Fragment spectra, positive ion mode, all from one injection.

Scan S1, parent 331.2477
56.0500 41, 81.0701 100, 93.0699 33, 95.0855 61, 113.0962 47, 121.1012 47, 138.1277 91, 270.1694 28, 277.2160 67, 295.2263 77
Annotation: Ion C18H35O5+, likely [M+H]+ of C18H34O5; structure open. This scan alone may not settle the call. Confidence 0.92. tR 207 s.
Peak formulas, by exact mass: 81.0701: C6H9+; 93.0699: C7H9+; 95.0855: C7H11+; 113.0962: C7H13O+; 121.1012: C9H13+; 277.2160: C18H29O2+; 295.2263: C18H31O3+

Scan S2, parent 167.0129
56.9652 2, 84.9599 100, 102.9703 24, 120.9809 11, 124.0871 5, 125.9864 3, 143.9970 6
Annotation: Likely inorganic or metal-containing ion. Confidence 0.80. tR 218 s.

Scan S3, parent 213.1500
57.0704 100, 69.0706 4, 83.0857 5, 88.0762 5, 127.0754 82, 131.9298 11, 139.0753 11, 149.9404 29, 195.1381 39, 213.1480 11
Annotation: Ion C12H21O3+, likely [M+H]+ of C12H20O3; structure open. Confidence 0.89. tR 209 s.
Peak formulas, by exact mass: 57.0704: C4H9+; 83.0857: C6H11+; 127.0754: C7H11O2+; 139.0753: C8H11O2+; 195.1381: C12H19O2+; 213.1480: precursor

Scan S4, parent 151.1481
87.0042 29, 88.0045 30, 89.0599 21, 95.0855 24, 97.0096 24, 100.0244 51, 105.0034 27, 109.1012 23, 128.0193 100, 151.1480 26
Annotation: The ion is C11H19+. This scan alone may not settle the call. Much of the strong signal is not assigned to this ion. tR 222 s.

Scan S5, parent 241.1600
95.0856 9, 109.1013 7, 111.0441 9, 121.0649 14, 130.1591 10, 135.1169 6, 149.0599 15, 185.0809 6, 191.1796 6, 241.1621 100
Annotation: By mass alone: 135.1169 C10H15+, 130.1591 C8H20N+, 121.0649 C8H9O+, 109.1013 C8H13+, 95.0856 C7H11+. No formula scored well. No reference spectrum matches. tR 210 s.

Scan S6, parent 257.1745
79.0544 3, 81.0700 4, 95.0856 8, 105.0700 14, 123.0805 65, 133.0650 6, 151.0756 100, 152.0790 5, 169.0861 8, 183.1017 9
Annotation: Ion C14H25O4+, likely [M+H]+ of C14H24O4; structure open. Much of the strong signal is not assigned to this ion. tR 208 s.

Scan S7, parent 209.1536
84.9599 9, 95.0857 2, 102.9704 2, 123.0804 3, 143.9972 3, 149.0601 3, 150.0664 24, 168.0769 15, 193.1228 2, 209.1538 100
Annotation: The ion is C13H21O2+. This scan alone may not settle the call. tR 216 s.

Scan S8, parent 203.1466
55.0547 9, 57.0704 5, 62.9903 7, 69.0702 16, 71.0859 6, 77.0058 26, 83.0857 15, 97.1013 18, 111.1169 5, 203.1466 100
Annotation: Ion C11H23OS+, likely [M+H]+ of C11H22OS; structure open. Confidence 0.76. tR 208 s.
Peak formulas, by exact mass: 55.0547: C4H7+; 57.0704: C4H9+; 62.9903: CH3OS+; 69.0702: C5H9+; 71.0859: C5H11+; 77.0058: C2H5OS+; 83.0857: C6H11+; 97.1013: C7H13+; 111.1169: C8H15+; 203.1466: precursor

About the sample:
Source given for the study: environmental samples
MS platform: Q Exactive
Preparation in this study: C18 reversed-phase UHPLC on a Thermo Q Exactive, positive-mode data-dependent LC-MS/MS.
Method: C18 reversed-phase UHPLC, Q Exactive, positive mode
Title: EMP 500 Metabolomics
